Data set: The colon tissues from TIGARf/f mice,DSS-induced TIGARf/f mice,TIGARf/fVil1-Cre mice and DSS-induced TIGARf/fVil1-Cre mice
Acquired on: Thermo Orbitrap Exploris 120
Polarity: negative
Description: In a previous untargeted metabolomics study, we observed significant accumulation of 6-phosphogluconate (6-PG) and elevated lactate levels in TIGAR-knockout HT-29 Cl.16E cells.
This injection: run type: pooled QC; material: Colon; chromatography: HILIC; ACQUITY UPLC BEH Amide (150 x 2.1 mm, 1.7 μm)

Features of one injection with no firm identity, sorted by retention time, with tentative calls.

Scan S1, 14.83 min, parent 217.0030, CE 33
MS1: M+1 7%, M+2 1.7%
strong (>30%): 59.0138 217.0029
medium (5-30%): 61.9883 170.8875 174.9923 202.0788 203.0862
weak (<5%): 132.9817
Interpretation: Losses from the precursor: C2H2O to 174.9923. Small ions: 59.0138 C2H3O2-. No formula scored well. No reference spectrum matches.

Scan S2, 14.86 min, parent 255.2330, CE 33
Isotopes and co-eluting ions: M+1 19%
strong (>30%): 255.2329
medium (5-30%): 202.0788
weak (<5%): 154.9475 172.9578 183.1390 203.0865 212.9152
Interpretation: Ion C16H31O2-, likely [M-H]- of C16H32O2; structure open.

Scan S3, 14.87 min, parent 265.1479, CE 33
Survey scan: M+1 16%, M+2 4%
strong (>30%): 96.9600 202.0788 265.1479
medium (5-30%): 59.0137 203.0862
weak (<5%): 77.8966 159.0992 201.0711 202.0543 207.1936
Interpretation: Composition C12H25O4S-; not identified further.

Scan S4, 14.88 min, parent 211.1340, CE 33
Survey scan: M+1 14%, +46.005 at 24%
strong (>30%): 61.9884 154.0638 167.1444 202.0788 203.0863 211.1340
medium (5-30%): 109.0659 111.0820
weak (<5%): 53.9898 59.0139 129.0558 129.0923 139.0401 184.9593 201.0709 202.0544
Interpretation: Losses from the precursor: CO2 to 167.1444. Composition C12H19O3-; not identified further.

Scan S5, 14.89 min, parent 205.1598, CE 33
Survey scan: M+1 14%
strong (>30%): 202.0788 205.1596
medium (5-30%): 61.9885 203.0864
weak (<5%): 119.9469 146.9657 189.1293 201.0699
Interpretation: Composition C14H21O-; not identified further.

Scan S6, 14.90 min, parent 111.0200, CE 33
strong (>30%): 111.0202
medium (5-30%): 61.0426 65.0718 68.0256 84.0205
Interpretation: Tentative composition C4H3N2O2-.

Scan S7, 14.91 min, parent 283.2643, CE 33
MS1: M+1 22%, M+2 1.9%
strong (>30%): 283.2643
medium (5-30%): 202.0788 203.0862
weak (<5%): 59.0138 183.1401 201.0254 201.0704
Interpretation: Ion C18H35O2-, likely [M-H]- of C18H36O2; structure open.

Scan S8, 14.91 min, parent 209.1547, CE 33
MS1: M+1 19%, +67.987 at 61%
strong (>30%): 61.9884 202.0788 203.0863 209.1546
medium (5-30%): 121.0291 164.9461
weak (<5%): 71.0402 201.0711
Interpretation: Composition C13H21O2-; not identified further. Possibly formed in the source. Some main peaks are unassigned, so the spectrum may be mixed.

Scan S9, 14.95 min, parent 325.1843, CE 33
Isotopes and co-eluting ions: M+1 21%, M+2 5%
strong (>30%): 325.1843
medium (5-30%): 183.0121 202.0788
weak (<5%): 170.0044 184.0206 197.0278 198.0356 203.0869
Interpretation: [M-H]- of C18H30O3S; a weak lead is 4-dodecan-6-ylbenzenesulfonic acid, CCCCCCC(CCCCC)c1ccc(S(=O)(=O)O)cc1 or something close to it. Likely class: Benzene and substituted derivatives.
Chance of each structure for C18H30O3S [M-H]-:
  4-dodecan-3-ylbenzenesulfonic acid, CCCCCCCCCC(CC)c1ccc(S(=O)(=O)O)cc1, p=30%
  4-dodecan-2-ylbenzenesulfonic acid, CCCCCCCCCCC(C)c1ccc(S(=O)(=O)O)cc1, p=9%
  4-dodecan-6-ylbenzenesulfonic acid, CCCCCCC(CCCCC)c1ccc(S(=O)(=O)O)cc1, p=3%
  4-(4,6,8-trimethylnonan-3-yl)benzenesulfonic acid, CCC(c1ccc(S(=O)(=O)O)cc1)C(C)CC(C)CC(C)C, p=3%
  none of these, p=55%

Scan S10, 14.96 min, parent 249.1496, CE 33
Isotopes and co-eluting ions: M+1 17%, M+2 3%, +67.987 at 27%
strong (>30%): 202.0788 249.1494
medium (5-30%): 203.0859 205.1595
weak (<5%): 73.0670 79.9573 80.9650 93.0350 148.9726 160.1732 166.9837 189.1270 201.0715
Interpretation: Losses from the precursor: CO2 to 205.1595. Main product ions: 205.1595 C14H21O-, 93.0350 C6H5O-. Ion C15H21O3-, likely [M-H]- of C15H22O3; structure open.

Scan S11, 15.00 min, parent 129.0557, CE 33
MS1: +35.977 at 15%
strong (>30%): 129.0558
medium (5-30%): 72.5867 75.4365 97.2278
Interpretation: Composition C6H9O3-; not identified further. A better scan would help confirm this.
